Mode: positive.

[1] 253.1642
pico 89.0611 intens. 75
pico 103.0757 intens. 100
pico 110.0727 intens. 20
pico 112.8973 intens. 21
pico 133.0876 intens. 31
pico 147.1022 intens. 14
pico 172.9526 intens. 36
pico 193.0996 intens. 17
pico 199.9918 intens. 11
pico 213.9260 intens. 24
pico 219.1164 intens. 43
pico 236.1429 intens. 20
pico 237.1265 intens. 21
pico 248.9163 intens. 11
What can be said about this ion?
C11H25O6+; most likely C11H24O6 as [M+H]+. No structure assigned. Confidence 0.77. It comes off at 0.3 min.
Peak formulas, by exact mass: m/z 89.0611 C4H9O2+; m/z 103.0757 C5H11O2+; m/z 147.1022 C7H15O3+
Structure candidates for C11H24O6 [M+H]+, most likely first: COCCOCCOCOCCOCCOC, p=15%; 2,5,8,11,14-Pentaoxahexadecan-16-ol, COCCOCCOCCOCCOCCO, p=14%; something else, p=71%

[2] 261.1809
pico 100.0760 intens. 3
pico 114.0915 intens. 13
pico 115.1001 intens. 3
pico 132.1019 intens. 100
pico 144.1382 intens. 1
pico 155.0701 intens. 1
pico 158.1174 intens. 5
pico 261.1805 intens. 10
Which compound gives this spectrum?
Best ion formula, uncertain: C12H25N2O4+. Confidence 0.85. It comes off at 0.3 min.
Peak formulas, by exact mass: m/z 114.0915 C6H12NO+; m/z 132.1019 C6H14NO2+; m/z 158.1174 C8H16NO2+; m/z 261.1805 precursor

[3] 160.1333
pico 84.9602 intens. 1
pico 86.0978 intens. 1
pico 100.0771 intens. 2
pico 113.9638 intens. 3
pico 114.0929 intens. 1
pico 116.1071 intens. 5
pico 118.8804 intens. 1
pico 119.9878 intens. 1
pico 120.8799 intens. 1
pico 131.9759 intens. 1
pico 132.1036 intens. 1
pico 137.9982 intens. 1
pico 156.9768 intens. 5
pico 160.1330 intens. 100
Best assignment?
The ion is C8H18NO2+. It comes off at 0.3 min.

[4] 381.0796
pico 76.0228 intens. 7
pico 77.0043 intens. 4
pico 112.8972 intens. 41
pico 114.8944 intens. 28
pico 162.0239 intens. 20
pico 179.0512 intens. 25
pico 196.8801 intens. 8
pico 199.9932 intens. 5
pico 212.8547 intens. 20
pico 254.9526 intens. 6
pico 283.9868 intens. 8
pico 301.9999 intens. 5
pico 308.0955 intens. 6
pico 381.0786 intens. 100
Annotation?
Likely inorganic or metal-containing ion. Confidence 0.80. It comes off at 0.3 min.

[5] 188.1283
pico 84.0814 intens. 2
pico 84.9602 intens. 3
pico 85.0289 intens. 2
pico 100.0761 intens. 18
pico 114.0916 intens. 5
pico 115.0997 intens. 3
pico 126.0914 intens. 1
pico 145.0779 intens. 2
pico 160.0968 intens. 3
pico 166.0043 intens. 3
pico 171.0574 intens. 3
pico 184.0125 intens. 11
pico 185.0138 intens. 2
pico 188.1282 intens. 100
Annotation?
Best ion formula, uncertain: C9H18NO3+. Confidence 0.75. It comes off at 0.3 min.
Peak formulas, by exact mass: m/z 84.0814 C5H10N+; m/z 85.0289 C4H5O2+; m/z 100.0761 C5H10NO+ loss of C4H8O2; m/z 114.0916 C6H12NO+ loss of C3H6O2; m/z 126.0914 C7H12NO+ loss of C2H6O2; m/z 160.0968 C7H14NO3+ loss of C2H4; m/z 188.1282 precursor

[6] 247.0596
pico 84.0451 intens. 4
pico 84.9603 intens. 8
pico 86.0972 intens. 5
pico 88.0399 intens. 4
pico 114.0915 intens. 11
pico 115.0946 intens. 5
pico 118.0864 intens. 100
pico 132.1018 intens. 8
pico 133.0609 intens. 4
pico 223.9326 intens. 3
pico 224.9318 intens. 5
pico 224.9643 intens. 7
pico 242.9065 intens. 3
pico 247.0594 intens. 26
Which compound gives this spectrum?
By mass alone: 118.0864 C5H12NO2+, 86.0972 C5H12N+. It comes off at 0.4 min.

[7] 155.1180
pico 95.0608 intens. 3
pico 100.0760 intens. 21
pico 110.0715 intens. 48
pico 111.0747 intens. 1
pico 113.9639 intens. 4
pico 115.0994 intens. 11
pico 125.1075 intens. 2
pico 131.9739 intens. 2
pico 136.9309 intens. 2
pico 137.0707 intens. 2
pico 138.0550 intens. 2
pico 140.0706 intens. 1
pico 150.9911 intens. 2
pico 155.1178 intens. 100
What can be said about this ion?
C8H15N2O+; most likely C8H14N2O as [M+H]+. No structure assigned. Confidence 0.87. It comes off at 0.4 min.
Peak formulas, by exact mass: m/z 95.0608 C5H7N2+ loss of C3H8O; m/z 100.0760 C5H10NO+ loss of C3H5N; m/z 155.1178 precursor

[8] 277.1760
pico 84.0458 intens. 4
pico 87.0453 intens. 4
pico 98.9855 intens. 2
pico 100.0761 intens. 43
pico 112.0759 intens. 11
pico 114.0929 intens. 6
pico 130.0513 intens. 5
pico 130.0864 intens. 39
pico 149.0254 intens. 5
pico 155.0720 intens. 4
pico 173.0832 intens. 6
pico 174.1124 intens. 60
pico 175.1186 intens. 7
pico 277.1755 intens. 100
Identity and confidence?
C12H25N2O5+; most likely C12H24N2O5 as [M+H]+. No structure assigned. Class: Oxazinanes. A better scan would help confirm this. Confidence 0.86. It comes off at 0.4 min.
Peak formulas, by exact mass: m/z 84.0458 C4H6NO+; m/z 87.0453 C4H7O2+; m/z 100.0761 C5H10NO+; m/z 112.0759 C6H10NO+; m/z 114.0929 C6H12NO+; m/z 130.0513 C5H8NO3+; m/z 130.0864 C6H12NO2+; m/z 174.1124 C8H16NO3+; m/z 277.1755 precursor
Structure candidates for C12H24N2O5 [M+H]+, most likely first: [O-][N+]1(CCOCC[N+]2([O-])CCOCC2)CCOCC1 (in silico), p=13%; 4-[2-(2-morpholin-4-yloxyethoxy)ethoxy]morpholine, C(CON1CCOCC1)OCCON1CCOCC1, p=3%; something else, p=84%

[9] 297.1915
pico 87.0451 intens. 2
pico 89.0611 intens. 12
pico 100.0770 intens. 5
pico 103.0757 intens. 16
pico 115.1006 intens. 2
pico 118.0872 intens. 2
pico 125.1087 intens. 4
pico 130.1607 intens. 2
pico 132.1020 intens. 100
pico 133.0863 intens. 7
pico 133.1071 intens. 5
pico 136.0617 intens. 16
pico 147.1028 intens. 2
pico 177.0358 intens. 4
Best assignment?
Best ion formula, uncertain: C13H29O7+. Some main peaks are unassigned, so the spectrum may be mixed. It comes off at 0.4 min.

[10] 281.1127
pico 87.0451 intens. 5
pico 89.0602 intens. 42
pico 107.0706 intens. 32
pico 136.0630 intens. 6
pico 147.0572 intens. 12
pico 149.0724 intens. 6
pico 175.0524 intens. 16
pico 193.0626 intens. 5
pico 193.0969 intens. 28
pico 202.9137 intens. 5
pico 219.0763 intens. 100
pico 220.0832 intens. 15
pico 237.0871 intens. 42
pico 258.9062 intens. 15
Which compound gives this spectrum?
Best ion formula, uncertain: C13H17N2O5+. A better scan would help confirm this. Confidence 0.70. It comes off at 0.4 min.
Peak formulas, by exact mass: m/z 87.0451 C4H7O2+; m/z 89.0602 C4H9O2+; m/z 107.0706 C4H11O3+; m/z 147.0572 C8H7N2O+; m/z 149.0724 C8H9N2O+; m/z 175.0524 C9H7N2O2+; m/z 193.0626 C9H9N2O3+ loss of C4H8O2; m/z 193.0969 C10H13N2O2+ loss of C3H4O3; m/z 219.0763 C11H11N2O3+ loss of C2H6O2; m/z 237.0871 C11H13N2O4+ loss of C2H4O
Structure candidates for C13H18N2O6 [M+H-H2O]+, most likely first: Cc1ccc(NC(=O)OCCO)cc1NC(=O)OCCO, p=16%; something else, p=84%

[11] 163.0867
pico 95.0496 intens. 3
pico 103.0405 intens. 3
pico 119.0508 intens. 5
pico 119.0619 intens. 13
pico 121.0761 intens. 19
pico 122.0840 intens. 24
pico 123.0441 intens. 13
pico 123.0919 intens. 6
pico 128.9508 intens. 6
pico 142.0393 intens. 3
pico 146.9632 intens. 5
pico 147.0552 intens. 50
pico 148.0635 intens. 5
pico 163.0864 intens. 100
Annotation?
C9H11N2O+; most likely C9H10N2O as [M+H]+. No structure assigned. Confidence 0.84. It comes off at 0.4 min.
Peak formulas, by exact mass: m/z 95.0496 C6H7O+ loss of C3H4N2; m/z 119.0508 C8H7O+ loss of CH4N2; m/z 119.0619 C7H7N2+ loss of C2H4O; m/z 121.0761 C7H9N2+ loss of C2H2O; m/z 147.0552 C8H7N2O+ loss of CH4; m/z 163.0864 precursor

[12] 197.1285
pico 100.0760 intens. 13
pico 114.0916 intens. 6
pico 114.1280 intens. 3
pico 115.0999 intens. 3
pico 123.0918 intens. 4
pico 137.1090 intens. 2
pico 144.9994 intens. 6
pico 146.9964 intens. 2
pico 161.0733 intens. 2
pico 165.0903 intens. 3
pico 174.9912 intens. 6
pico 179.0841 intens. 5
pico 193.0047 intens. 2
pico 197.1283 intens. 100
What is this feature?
Best ion formula, uncertain: C10H17N2O2+. It comes off at 0.4 min.

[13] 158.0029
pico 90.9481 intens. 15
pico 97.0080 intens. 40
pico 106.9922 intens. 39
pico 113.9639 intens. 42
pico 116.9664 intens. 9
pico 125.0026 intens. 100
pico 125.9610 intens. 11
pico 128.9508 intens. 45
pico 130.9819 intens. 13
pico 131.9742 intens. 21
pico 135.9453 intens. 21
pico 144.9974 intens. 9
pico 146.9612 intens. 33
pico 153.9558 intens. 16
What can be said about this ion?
Likely inorganic or metal-containing ion. Confidence 0.80. It comes off at 0.4 min.

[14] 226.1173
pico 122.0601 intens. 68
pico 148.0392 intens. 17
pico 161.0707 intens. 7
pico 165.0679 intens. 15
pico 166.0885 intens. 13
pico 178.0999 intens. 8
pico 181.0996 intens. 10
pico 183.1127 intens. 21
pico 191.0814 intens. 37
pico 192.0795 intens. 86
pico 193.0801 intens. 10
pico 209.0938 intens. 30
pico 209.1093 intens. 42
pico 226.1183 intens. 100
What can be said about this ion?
Precursor loses H2O + NH3 to 191.0814, HNCO to 183.1127. It comes off at 0.5 min.

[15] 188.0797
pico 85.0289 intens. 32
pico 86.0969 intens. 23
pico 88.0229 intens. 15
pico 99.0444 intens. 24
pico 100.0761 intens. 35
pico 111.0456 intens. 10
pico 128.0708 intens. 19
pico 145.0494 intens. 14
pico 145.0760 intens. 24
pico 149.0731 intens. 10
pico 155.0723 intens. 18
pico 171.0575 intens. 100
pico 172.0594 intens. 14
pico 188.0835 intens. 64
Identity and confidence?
By mass alone: 111.0456 C6H7O2+. It comes off at 0.5 min.

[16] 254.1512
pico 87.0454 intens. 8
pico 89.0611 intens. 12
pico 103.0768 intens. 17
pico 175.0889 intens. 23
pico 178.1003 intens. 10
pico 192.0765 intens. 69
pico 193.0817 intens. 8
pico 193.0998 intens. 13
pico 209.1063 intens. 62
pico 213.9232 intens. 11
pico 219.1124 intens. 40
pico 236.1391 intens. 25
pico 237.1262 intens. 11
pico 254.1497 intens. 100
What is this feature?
Precursor loses NH3 to 237.1262. Ranked ion formulas (unconfirmed): C12H20N3O3+ (score 0.74, explains 77%). The first would be C12H19N3O3 as [M+H]+. If C12H20N3O3+: fragments: 237.1262 C12H17N2O3+, 236.1391 C12H18N3O2+, 219.1124 C12H15N2O2+, 192.0765 C9H10N3O2+, 103.0768 C5H11O2+, 87.0454 C4H7O2+. It comes off at 0.5 min.

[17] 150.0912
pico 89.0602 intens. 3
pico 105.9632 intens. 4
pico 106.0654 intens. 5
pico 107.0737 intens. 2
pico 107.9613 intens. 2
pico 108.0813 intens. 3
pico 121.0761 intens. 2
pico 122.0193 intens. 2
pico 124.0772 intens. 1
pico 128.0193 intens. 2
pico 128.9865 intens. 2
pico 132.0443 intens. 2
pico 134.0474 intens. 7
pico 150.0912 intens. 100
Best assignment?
C9H12NO+; most likely C9H11NO as [M+H]+. No structure assigned. It comes off at 0.5 min.

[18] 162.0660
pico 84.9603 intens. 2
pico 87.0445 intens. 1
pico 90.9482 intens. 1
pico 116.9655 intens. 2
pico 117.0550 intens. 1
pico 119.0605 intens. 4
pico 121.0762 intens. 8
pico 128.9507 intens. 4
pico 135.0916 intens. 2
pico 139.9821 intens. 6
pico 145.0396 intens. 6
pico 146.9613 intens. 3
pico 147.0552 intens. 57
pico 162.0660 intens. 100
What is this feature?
The ion is C8H8N3O+. A better scan would help confirm this. It comes off at 0.5 min.

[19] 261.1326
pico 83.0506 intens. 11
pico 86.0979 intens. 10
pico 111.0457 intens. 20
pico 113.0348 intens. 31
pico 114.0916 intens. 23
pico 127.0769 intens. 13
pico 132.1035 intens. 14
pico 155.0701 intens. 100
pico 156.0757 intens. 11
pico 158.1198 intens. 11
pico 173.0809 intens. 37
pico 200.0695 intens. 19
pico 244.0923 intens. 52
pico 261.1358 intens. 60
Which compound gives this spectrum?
Best ion formula, uncertain: C13H17N4O2+. May be an in-source fragment. Confidence 0.63. It comes off at 0.5 min.
Peak formulas, by exact mass: m/z 83.0506 C5H7O+; m/z 86.0979 C5H12N+; m/z 111.0457 C6H7O2+; m/z 113.0348 C4H5N2O2+; m/z 114.0916 C6H12NO+; m/z 127.0769 C7H11O2+; m/z 261.1358 precursor

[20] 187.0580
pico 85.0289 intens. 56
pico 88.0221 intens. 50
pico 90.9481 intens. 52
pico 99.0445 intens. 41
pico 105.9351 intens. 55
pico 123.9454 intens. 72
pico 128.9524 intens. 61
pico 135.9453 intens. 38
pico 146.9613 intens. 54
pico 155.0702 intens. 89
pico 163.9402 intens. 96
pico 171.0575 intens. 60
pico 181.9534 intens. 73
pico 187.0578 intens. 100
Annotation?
Unknown. It comes off at 0.5 min.

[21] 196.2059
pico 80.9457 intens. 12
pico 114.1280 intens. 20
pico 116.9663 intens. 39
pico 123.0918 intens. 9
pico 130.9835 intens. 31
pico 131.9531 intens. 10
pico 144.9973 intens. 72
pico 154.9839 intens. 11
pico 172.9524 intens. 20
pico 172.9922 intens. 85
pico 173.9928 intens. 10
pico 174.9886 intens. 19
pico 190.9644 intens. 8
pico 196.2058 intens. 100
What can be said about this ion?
The ion is C13H26N+. A better scan would help confirm this. Some main peaks are unassigned, so the spectrum may be mixed. It comes off at 0.5 min.

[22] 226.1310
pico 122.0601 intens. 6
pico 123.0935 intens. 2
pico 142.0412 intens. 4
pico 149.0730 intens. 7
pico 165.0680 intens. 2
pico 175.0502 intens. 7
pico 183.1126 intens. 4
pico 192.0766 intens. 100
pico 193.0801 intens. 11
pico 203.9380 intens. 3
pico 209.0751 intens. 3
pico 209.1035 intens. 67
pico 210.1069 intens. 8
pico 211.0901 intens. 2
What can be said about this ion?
Best ion formula, uncertain: C9H16N5O2+. Some main peaks are unassigned, so the spectrum may be mixed. It comes off at 0.5 min.

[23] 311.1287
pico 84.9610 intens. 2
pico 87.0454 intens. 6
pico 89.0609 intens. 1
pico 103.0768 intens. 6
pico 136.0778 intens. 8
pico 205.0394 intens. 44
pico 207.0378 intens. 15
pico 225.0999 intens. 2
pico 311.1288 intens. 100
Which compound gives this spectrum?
By mass alone: 103.0768 C5H11O2+, 87.0454 C4H7O2+. It comes off at 0.5 min.

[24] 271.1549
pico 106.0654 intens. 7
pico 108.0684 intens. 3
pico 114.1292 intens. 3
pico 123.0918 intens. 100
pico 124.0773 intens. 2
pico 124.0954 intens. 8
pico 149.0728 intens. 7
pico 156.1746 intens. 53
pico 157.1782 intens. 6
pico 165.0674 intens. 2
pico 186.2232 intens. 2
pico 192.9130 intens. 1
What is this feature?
C15H19N4O+; most likely C15H18N4O as [M+H]+. No structure assigned. Confidence 0.70. It comes off at 0.5 min.
Peak formulas, by exact mass: m/z 106.0654 C7H8N+; m/z 123.0918 C7H11N2+; m/z 149.0728 C8H9N2O+
Structure candidates for C15H18N4O [M+H]+, most likely first: 1,3-bis(5-amino-2-methylphenyl)urea, Cc1ccc(N)cc1NC(=O)Nc1cc(N)ccc1C, p=45%; 1,3-bis(3-amino-4-methylphenyl)urea, Cc1ccc(NC(=O)Nc2ccc(C)c(N)c2)cc1N, p=5%; 1,3-bis(3-amino-2-methylphenyl)urea, Cc1c(N)cccc1NC(=O)Nc1cccc(N)c1C, p=3%; something else, p=47%

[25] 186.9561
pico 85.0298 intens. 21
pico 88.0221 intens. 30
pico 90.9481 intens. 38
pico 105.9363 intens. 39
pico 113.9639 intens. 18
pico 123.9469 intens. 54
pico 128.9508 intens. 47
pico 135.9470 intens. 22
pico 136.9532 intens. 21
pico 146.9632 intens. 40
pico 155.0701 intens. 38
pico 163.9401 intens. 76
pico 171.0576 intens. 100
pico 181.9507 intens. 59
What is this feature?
Likely inorganic or metal-containing ion. Confidence 0.80. It comes off at 0.5 min.

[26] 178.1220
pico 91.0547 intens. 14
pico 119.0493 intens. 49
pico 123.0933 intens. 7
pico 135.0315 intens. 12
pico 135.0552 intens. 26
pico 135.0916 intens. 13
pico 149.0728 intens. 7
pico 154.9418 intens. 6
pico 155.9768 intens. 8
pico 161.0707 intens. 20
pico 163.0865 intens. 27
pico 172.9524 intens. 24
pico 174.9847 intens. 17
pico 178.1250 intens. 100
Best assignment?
Best ion formula, uncertain: C11H16NO+. It comes off at 0.5 min.

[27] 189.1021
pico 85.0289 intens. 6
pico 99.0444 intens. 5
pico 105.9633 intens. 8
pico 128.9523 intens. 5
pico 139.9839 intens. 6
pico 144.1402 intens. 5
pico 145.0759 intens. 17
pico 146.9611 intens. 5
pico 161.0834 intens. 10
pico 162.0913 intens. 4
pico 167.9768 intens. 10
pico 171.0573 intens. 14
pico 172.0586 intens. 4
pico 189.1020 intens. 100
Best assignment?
C11H13N2O+; most likely C11H12N2O as [M+H]+. No structure assigned. It comes off at 0.5 min.

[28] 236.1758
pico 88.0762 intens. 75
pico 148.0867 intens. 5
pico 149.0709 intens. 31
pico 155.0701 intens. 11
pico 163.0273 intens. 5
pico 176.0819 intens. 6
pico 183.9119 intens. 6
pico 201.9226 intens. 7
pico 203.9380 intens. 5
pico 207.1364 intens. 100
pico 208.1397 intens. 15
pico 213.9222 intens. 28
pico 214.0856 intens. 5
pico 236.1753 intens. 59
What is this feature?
By mass alone: 88.0762 C4H10NO+. Ranked ion formulas (unconfirmed): C13H22N3O+ (score 0.29, explains 48%). It comes off at 0.6 min.

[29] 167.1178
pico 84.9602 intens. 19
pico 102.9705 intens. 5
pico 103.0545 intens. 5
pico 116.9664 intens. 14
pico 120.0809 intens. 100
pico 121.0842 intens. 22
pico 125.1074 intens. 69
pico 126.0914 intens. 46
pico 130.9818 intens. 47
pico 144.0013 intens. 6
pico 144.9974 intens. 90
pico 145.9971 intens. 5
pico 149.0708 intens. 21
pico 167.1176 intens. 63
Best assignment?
Best ion formula, uncertain: C9H15N2O+. Confidence 0.64. It comes off at 0.6 min.
Peak formulas, by exact mass: m/z 103.0545 C8H7+ loss of CH8N2O; m/z 120.0809 C8H10N+ loss of CH5NO; m/z 125.1074 C7H13N2+ loss of C2H2O; m/z 126.0914 C7H12NO+ loss of C2H3N; m/z 167.1176 precursor

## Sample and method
Sample origin: Homo sapiens
Mass spectrometer: Q Exactive
Preparation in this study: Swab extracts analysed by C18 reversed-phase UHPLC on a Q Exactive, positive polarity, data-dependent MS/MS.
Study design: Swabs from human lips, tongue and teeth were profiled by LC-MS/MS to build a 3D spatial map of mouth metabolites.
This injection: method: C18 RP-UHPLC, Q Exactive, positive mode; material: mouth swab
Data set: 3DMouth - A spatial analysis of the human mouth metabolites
